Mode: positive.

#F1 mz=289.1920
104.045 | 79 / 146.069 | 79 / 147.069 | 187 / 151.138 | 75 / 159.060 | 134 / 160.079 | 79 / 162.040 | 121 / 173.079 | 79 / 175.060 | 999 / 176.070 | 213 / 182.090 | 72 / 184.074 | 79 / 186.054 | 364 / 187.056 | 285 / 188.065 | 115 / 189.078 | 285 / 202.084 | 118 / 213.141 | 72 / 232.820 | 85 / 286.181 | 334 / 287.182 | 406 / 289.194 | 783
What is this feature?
C17H25N2O2+; most likely C17H24N2O2 as [M+H]+. No structure assigned. Retention 396 s.

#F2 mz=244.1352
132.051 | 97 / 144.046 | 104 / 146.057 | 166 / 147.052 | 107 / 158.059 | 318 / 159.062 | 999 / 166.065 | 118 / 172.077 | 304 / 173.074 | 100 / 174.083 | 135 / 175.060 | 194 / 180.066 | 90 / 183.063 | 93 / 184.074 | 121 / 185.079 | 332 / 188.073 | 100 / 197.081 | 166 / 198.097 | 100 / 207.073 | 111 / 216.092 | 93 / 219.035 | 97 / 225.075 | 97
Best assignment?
Ion formula probably C15H18NO2+. This scan alone may not settle the call. Retention 204 s.

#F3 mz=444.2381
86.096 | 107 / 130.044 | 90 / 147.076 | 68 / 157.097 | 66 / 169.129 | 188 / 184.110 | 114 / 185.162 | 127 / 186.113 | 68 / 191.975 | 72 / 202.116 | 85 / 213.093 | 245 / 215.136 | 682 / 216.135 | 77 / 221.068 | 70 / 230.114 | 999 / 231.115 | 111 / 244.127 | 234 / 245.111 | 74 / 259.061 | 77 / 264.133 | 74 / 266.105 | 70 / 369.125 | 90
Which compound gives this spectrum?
Ion formula probably C25H34NO6+. This spectrum alone may not be enough to confirm it. (p = 0.59). Retention 63 s.
Fragment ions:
  m/z 266.105 C13H16NO5+
  m/z 259.061 C14H11O5+
  m/z 213.093 C14H13O2+
  m/z 186.113 C9H16NO3+
  m/z 184.110 C13H14N+

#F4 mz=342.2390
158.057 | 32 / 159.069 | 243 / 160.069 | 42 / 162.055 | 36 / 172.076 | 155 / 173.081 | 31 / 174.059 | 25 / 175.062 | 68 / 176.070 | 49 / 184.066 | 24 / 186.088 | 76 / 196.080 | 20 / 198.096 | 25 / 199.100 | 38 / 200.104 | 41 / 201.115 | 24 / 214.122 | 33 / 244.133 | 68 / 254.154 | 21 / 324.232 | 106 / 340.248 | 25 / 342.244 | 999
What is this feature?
Ion formula probably C22H32NO2+. (p = 0.80). Retention 313 s.
Fragment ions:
  m/z 342.244 C22H32NO2+ (precursor)
  m/z 324.232 C22H30NO+ loss of H2O
  m/z 254.154 C17H20NO+ loss of C5H12O
  m/z 244.133 C15H18NO2+ loss of C7H14
  m/z 214.122 C14H16NO+
  m/z 176.070 C10H10NO2+
  m/z 172.076 C11H10NO+
  m/z 162.055 C9H8NO2+

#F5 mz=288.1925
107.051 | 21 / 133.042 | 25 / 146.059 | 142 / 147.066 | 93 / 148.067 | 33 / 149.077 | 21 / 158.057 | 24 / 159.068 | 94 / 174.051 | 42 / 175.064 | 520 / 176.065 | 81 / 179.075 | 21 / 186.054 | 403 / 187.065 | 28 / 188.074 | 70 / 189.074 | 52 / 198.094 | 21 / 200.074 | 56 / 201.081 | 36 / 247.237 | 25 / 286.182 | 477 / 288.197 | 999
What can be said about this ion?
Ion formula C18H26NO2+; adduct and structure open. Retention 320 s.

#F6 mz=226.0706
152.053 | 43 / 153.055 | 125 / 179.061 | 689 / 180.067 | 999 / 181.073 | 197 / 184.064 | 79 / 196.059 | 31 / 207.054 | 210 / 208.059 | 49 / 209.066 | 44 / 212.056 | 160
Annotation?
Likely phenazine-1-carboxylic acid, O=C(O)c1cccc2nc3ccccc3nc12 (C13H8N2O2, [M+H]+). Likely class: Diazanaphthalenes. The selected precursor is its M+1 isotope peak. (p = 0.89). Retention 221 s.

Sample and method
Sample origin: Pseudomonas aeruginosa
Mass spectrometer: microTOF LC
Preparation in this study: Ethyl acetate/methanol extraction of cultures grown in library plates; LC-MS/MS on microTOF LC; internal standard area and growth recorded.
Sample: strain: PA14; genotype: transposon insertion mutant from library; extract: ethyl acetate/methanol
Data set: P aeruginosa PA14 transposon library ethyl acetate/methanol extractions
